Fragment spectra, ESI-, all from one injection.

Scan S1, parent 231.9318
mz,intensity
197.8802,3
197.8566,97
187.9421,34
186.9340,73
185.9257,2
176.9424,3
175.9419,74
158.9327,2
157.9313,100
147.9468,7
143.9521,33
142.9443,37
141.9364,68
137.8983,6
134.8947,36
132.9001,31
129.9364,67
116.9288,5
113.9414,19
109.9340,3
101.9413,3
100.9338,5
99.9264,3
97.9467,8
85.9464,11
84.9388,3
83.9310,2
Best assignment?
Likely inorganic or metal-containing ion. tR 448 s. Collision energy 30.

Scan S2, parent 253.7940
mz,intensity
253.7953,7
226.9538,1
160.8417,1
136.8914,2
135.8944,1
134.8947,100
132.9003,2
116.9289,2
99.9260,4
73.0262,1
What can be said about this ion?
Likely inorganic or metal-containing ion. tR 447 s. Collision energy 30.

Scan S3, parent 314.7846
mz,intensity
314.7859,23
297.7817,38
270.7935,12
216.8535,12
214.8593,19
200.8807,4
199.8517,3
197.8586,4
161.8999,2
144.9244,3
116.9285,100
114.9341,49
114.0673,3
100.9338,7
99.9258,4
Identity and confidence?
Likely inorganic or metal-containing ion. tR 449 s. Collision energy 30.

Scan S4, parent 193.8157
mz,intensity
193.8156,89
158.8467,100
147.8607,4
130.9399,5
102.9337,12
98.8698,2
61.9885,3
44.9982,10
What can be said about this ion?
Likely inorganic or metal-containing ion. tR 448 s. Collision energy 30.

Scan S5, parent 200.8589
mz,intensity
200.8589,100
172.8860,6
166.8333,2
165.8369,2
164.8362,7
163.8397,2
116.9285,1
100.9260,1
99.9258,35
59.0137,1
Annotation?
Likely inorganic or metal-containing ion. tR 447 s. Collision energy 30.

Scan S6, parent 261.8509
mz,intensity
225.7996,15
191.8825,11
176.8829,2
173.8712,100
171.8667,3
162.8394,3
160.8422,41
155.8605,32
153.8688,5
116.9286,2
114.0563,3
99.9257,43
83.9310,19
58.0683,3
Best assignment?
Likely inorganic or metal-containing ion. tR 448 s. Collision energy 30.

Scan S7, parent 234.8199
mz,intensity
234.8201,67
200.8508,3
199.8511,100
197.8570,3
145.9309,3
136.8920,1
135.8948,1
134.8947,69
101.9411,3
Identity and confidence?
Likely inorganic or metal-containing ion. tR 449 s. Collision energy 30.

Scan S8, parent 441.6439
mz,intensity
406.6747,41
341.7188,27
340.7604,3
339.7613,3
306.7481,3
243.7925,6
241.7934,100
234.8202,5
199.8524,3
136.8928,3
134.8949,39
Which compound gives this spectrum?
Likely inorganic or metal-containing ion. tR 448 s. Collision energy 30.

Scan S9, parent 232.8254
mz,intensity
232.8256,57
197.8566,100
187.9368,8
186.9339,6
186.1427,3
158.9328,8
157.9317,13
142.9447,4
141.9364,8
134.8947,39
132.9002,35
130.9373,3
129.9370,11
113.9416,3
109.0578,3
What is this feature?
Likely inorganic or metal-containing ion. tR 449 s. Collision energy 30.

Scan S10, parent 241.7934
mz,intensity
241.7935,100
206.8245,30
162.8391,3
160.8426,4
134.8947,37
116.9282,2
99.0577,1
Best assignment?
Likely inorganic or metal-containing ion. tR 447 s. Collision energy 30.

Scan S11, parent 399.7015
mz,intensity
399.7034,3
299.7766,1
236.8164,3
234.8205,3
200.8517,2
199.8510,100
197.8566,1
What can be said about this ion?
Likely inorganic or metal-containing ion. tR 448 s. Collision energy 30.

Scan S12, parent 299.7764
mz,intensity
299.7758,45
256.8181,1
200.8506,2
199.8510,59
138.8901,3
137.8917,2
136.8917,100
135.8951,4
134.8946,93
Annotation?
Likely inorganic or metal-containing ion. The spectrum may be mixed. tR 447 s. Collision energy 30.

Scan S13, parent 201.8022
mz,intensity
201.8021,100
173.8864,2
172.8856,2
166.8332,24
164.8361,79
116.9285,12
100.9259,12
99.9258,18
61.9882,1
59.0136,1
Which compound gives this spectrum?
Likely inorganic or metal-containing ion. tR 447 s. Collision energy 30.

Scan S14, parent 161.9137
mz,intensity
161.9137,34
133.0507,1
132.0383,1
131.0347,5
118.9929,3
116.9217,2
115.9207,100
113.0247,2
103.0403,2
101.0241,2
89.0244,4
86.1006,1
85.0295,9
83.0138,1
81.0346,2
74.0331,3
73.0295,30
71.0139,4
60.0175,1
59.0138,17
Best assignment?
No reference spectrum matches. No confident formula. tR 449 s. Collision energy 30.

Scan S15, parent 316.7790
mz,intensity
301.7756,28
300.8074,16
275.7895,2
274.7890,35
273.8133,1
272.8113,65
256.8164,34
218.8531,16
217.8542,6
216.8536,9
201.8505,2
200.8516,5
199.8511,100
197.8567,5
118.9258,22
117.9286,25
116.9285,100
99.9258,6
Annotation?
Likely inorganic or metal-containing ion. tR 448 s. Collision energy 30.

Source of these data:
Sample origin: Lacticaseibacillus casei
MS platform: Thermo Orbitrap Exploris 120
Dose: 1.5 mM
Genotype: wild type
Medium: MRS
Method: negative ion mode, reversed phase
Treatment: hydrogen peroxide oxidative stress
Material: bacterial cells
Time: 2 hours
Project: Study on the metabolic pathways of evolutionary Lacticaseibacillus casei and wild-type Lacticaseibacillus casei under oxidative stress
